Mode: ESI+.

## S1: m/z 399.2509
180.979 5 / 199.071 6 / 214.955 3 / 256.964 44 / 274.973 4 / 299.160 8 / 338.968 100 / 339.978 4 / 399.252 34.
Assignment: Tentative composition C18H40O7P+. Much of the strong signal is not assigned to this ion. RT 0.2 min.

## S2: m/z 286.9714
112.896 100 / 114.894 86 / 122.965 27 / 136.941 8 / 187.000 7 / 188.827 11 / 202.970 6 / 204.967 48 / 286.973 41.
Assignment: Reads as inorganic or metal-containing ion. RT 0.4 min.

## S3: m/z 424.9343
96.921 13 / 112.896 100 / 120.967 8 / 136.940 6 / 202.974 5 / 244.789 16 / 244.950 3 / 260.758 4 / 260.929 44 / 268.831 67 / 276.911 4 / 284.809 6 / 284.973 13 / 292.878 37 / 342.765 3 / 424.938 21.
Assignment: Reads as inorganic or metal-containing ion. RT 0.4 min.

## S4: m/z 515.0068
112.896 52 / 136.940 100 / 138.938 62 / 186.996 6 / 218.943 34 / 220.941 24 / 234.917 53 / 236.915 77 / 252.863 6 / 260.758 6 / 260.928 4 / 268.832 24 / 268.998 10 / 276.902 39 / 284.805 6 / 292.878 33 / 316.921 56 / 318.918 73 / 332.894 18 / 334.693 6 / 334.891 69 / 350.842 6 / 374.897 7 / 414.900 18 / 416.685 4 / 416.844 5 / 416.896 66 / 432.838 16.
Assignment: Reads as inorganic or metal-containing ion. RT 0.4 min.

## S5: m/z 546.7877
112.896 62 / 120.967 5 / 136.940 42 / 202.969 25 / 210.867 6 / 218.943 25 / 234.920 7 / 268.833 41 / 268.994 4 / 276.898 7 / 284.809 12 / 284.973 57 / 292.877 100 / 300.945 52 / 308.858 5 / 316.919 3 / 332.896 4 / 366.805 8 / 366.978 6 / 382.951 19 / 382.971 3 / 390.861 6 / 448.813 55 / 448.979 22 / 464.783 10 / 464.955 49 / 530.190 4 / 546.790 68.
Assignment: Reads as inorganic or metal-containing ion. RT 0.4 min.

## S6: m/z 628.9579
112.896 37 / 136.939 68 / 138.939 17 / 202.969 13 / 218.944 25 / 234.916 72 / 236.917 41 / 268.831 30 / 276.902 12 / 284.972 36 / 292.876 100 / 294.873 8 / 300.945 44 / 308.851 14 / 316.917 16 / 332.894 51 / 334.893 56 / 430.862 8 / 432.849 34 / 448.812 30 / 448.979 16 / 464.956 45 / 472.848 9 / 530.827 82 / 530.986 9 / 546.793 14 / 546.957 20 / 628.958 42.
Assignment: Reads as inorganic or metal-containing ion. RT 0.4 min.

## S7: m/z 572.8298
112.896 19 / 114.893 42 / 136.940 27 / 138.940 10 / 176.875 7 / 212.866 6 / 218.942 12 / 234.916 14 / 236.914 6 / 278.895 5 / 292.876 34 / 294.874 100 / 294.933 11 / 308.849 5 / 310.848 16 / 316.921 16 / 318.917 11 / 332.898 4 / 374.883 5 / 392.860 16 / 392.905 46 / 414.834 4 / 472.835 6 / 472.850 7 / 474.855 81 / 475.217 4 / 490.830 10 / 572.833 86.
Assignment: Reads as inorganic or metal-containing ion. RT 0.4 min.

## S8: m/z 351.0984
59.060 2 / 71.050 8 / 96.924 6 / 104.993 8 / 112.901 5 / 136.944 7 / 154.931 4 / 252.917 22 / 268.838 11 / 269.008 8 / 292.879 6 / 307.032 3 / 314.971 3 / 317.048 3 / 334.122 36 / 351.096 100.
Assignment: By mass alone: 71.050 C4H7O+, 59.060 C2H7N2+. RT 0.5 min.

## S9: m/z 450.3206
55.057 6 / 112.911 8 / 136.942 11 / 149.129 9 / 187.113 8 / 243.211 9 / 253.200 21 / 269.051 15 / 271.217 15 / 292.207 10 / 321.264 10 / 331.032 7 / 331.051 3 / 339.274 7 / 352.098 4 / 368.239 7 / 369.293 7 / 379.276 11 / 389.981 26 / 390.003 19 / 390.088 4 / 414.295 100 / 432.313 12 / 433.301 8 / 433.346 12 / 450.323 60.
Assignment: Composition C26H44NO5+; not identified further. RT 0.5 min.

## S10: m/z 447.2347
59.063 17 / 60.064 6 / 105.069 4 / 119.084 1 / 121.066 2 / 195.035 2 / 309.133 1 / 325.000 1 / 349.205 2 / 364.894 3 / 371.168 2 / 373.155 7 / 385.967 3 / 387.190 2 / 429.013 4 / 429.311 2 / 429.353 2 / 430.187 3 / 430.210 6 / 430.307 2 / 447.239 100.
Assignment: Precursor loses NH3 to 430.210. By mass alone: 121.066 C8H9O+. RT 0.6 min.

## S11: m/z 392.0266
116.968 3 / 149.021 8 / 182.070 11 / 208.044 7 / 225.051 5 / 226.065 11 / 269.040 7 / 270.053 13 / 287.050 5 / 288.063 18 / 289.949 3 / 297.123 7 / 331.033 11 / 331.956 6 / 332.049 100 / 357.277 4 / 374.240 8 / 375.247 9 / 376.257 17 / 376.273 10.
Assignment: Candidate ion formulas, none certain: C15H13F2KN3O3S+, score 0.79. Top candidate: [M+K]+ of C15H13F2N3O3S. If C15H13F2KN3O3S+: assigned ions: 331.033 C14H13FKN2O2S+, 270.053 C13H13KNO3+. RT 0.6 min.

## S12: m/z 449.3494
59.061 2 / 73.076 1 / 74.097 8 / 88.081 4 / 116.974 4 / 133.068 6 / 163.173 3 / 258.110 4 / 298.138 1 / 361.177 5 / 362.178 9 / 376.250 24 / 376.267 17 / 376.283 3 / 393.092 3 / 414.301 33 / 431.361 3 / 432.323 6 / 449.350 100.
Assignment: Precursor loses NH3 to 432.323. By mass alone: 74.097 C4H12N+. RT 0.6 min.

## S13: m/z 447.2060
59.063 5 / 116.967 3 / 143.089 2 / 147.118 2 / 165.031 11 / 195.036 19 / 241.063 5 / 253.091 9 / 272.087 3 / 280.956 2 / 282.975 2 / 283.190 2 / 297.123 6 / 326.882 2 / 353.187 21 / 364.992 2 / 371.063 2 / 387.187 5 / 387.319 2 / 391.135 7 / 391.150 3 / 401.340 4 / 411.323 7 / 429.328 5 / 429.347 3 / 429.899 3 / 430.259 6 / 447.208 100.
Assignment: Precursor loses C2H4O2 to 387.187. By mass alone: 147.118 C11H15+. RT 0.8 min.

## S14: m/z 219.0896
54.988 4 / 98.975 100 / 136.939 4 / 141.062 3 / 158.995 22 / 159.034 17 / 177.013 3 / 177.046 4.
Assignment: Reads as metal adduct ion. RT 0.9 min.

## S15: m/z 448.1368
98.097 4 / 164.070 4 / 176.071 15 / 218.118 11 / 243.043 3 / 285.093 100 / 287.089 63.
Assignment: Candidate ion formulas, none certain: C23H23NNaO7+, score 0.16; C17H26N3O9S+, score 0.14. RT 1.0 min.

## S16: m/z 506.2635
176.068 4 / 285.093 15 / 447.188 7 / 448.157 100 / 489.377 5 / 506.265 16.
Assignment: Composition C22H46KNO7P+; not identified further. Another ion of the same compound would help confirm this. Much of the strong signal is not assigned to this ion. RT 1.1 min.

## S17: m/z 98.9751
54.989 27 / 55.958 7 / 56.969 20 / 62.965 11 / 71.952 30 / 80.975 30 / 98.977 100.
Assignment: Reads as inorganic or metal-containing ion. RT 1.2 min.

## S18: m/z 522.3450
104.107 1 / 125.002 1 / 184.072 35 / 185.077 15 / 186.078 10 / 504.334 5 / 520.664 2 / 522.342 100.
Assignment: Tentatively the lipid LPC 18:2 (C26H50NO7P, [M+H]+). What was isolated is the M+2 isotope of that ion. RT 1.3 min.

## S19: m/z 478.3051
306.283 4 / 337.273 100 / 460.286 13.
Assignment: Candidate ion formulas, none certain: C29H40N3O3+, score 0.17. RT 1.4 min.

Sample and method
Sample origin: Homo sapiens
Run details: treatment: electroconvulsive therapy; time: baseline before first ECT; clinical group: treatment-resistant depression; method: QTOF positive mode; material: blood plasma
Study: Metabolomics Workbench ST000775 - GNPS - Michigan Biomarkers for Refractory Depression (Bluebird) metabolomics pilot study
Tags: Metabolomics Workbench, ST000775, MS analysis
